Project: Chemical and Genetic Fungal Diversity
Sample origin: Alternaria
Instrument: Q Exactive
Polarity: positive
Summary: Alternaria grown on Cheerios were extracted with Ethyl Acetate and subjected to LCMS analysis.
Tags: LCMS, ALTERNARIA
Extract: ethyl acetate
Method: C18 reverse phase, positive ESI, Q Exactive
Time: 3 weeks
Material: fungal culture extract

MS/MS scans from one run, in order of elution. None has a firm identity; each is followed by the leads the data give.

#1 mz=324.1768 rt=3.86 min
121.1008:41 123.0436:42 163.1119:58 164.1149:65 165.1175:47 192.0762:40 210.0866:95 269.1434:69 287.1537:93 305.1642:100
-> Composition C15H27NNaO5+; not identified further. Another ion of the same compound would help confirm this. Some main peaks are unassigned, so the spectrum may be mixed.

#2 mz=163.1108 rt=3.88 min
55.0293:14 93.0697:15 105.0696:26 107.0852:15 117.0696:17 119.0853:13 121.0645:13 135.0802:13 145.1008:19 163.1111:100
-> Mass differences fit H2O to 145.1008, C2H4 to 135.0802, C3H6 to 121.0645, C2H6O to 117.0696. Candidate ion formulas, none certain: C11H15O+ 0.91. Under C11H15O+: fragments: 145.1008 C11H13+, 135.0802 C9H11O+, 121.0645 C8H9O+, 119.0853 C9H11+, 117.0696 C9H9+, 107.0852 C8H11+, 105.0696 C8H9+, 93.0697 C7H9+.

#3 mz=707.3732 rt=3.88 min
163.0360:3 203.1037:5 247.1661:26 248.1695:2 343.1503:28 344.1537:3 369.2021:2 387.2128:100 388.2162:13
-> Candidate ion formulas, none certain: C39H56NaO10+ 0.33.

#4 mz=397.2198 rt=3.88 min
81.0697:40[C6H9+] 107.0853:42[C8H11+] 109.1009:50[C8H13+] 123.0437:45[C7H7O2+] 145.1008:54[C11H13+] 191.1426:42[C13H19O+] 209.1529:100[C13H21O2+ loss of C8H12O5] 343.1888:58[C21H27O4+ loss of 3 H2O] 361.1988:71[C21H29O5+ loss of 2 H2O] 379.2083:57
-> C21H33O7+; most likely C21H32O7 as [M+H]+. No structure assigned.

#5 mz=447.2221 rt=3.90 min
58.0653:5[C3H8N+] 86.0962:11[C5H12N+] 120.0805:100[C8H10N+] 121.0839:5 132.0805:8[C9H10N+] 197.1281:8[C10H17N2O2+] 223.1072:22[C11H15N2O3+] 235.1075:4[C12H15N2O3+] 372.1907:4[C20H26N3O4+ loss of C2H5NO2] 415.1708:6
-> C22H31N4O6+; most likely C22H30N4O6 as [M+H]+. No structure assigned. Likely class: Polypeptides.

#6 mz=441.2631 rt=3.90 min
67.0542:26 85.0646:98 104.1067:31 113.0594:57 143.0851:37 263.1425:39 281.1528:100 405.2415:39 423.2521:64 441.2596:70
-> Mass differences fit H2O to 423.2521, 2 H2O to 405.2415. Small ions: 143.0851 C11H11+, 113.0594 C6H9O2+, 104.1067 C5H14NO+, 85.0646 C5H9O+, 67.0542 C5H7+. Possible markers: 104.1067 (choline).

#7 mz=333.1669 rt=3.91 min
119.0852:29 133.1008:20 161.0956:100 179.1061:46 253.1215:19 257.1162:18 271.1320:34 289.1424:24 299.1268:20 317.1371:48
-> Small ions: 133.1008 C10H13+, 119.0852 C9H11+.

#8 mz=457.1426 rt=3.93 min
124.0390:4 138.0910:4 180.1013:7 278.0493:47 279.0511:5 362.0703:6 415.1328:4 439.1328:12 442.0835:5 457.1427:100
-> Mass differences fit H2O to 439.1328. Small ions: 138.0910 C8H12NO+, 124.0390 C6H6NO2+. Candidate ion formulas, none certain: C19H25N2O11+ 0.21.

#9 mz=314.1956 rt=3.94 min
95.0488:17[C6H7O+] 125.0957:25[C8H13O+ loss of C8H15NO4] 141.0542:100[C7H9O3+ loss of C9H19NO2] 143.1062:21[C8H15O2+ loss of C8H13NO3] 163.0722:23 163.1111:17[C11H15O+ loss of C5H13NO4] 177.0879:26 243.1373:12[C16H19O2+ loss of H9NO3] 261.1476:29[C16H21O3+ loss of 2 H2O + NH3] 279.1581:57[C16H23O4+ loss of H2O + NH3]
-> Best ion formula, uncertain: C16H28NO5+.

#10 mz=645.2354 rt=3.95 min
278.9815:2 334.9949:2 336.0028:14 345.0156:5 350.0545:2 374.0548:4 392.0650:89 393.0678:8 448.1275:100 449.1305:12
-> Candidate ion formulas, none certain: C34H37N4O7S+ 0.09.

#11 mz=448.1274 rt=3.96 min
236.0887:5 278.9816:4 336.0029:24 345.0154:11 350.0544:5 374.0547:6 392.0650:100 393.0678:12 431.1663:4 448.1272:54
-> Likely metal adduct ion.

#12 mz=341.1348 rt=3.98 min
163.0361:5[C7H8NaO3+ loss of C11H14O2] 189.0540:1 195.1206:1 201.0880:32[C11H14NaO2+ loss of C7H8O3] 202.0913:2 202.9628:1 220.9737:3 243.9898:2 341.1346:100[C18H22NaO5+ precursor]
-> C18H22NaO5+; most likely C18H22O5 as [M+Na]+. No structure assigned. Another ion of the same compound would help confirm this.

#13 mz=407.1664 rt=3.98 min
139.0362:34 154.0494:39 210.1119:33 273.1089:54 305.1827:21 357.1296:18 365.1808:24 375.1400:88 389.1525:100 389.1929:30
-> Mass differences fit CH4O to 375.1400. Small ions: 154.0494 C7H8NO3+.

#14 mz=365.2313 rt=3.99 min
109.1009:45[C8H13+] 119.0852:38[C9H11+] 123.0436:57[C7H7O2+] 179.1061:44[C11H15O2+ loss of C10H18O3] 189.1632:38[C14H21+ loss of C7H12O5] 221.1163:37[C13H17O3+ loss of C8H16O2] 249.1473:39[C15H21O3+ loss of C6H12O2] 319.1529:94 329.2098:100[C21H29O3+ loss of 2 H2O] 347.2202:70[C21H31O4+ loss of H2O]
-> C21H33O5+; most likely C21H32O5 as [M+H]+. No structure assigned.

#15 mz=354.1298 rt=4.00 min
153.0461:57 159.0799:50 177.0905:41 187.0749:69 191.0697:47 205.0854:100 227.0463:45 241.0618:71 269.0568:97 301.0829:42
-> Reads as calcium adduct ion (CaC11H26N2O8+).
